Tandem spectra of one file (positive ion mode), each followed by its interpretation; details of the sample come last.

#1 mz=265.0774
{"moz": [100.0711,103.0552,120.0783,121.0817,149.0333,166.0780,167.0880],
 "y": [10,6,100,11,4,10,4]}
Ranked ion formulas (unconfirmed): C10H12F3N2O3+ (86% of fragment height). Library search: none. RT = 32 s

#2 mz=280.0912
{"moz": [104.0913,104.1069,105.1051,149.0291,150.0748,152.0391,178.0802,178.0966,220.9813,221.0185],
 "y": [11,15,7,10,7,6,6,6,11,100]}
Tentatively Glycero-3-phosphocholine, C[N+](C)(C)CCOP(=O)([O-])OCC(O)CO (C8H20NO6P, [M+Na]+). Class: Glycerophospholipids. RT = 47 s.
Peak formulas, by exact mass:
- 221.0185 C5H11NaO6P+ loss of C3H9N
- 104.1069 C5H14NO+
Chance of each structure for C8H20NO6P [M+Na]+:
- 0.56 Glycero-3-phosphocholine, C[N+](C)(C)CCOP(=O)([O-])OCC(O)CO
- 0.14 beta-glycerylphosphocholine, C[N+](C)(C)CCOP(=O)([O-])OC(CO)CO
- 0.30 other

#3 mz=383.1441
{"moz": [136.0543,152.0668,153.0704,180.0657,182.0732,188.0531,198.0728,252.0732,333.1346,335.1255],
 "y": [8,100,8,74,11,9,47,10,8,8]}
Neutral losses: C8H13NO5 to 180.0657. No formula scored well. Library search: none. RT = 54 s

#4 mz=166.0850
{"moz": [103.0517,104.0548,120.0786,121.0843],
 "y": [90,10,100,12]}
Ion formula probably C9H12NO2+. This scan alone may not settle the call. Some main peaks are unassigned, so the spectrum may be mixed. RT = 56 s

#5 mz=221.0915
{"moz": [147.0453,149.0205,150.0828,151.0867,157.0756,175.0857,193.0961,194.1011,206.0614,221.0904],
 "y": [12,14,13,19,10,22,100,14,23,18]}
C11H13N2O3+; most likely C11H12N2O3 as [M+H]+. No structure assigned. RT = 63 s.
Peak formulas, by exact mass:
- 221.0904 C11H13N2O3+ (precursor)
- 193.0961 C10H13N2O2+ loss of CO
- 175.0857 C10H11N2O+ loss of CH2O2
- 157.0756 C10H9N2+ loss of CH2O2 + H2O
- 151.0867 C8H11N2O+ loss of C3H2O2

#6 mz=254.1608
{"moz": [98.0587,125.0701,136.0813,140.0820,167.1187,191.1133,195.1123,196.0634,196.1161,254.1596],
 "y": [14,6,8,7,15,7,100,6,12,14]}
Tentatively Verpacamide A, NC(N)=NCCCC1NC(=O)C2CCCN2C1=O or a related isomer (C11H19N5O2, [M+H]+). Class: Carboxylic acids and derivatives. This scan alone may not settle the call. RT = 68 s.
Peak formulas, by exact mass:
- 254.1596 C11H20N5O2+ (precursor)
- 195.1123 C10H15N2O2+ loss of CH5N3
- 140.0820 C6H10N3O+
- 125.0701 C6H9N2O+
- 98.0587 C5H8NO+
Chance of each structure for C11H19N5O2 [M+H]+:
- 0.63 Verpacamide A, NC(N)=NCCCC1NC(=O)C2CCCN2C1=O
- 0.37 other

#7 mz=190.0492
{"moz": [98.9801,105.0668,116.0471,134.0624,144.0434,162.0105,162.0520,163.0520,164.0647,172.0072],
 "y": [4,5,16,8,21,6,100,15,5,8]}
Composition C10H8NO3+; not identified further. This scan alone may not settle the call. RT = 86 s

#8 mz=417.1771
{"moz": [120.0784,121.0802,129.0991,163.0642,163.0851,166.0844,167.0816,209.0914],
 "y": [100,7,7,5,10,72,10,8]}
C20H25N4O6+; most likely C10H12N2O3 as [2M+H]+. No structure assigned. Class: Carboxylic acids and derivatives. Another ion of the same compound would help confirm this. RT = 146 s.
Peak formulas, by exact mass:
- 209.0914 C10H13N2O3+
- 167.0816 C8H11N2O2+
- 166.0844 C9H12NO2+
- 163.0851 C9H11N2O+

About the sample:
Source given for the study: animalia
Mass spectrometer: maXis
Preparation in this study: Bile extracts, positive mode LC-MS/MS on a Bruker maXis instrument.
Method: positive mode LC-MS/MS, maXis
Material: bile
Dataset: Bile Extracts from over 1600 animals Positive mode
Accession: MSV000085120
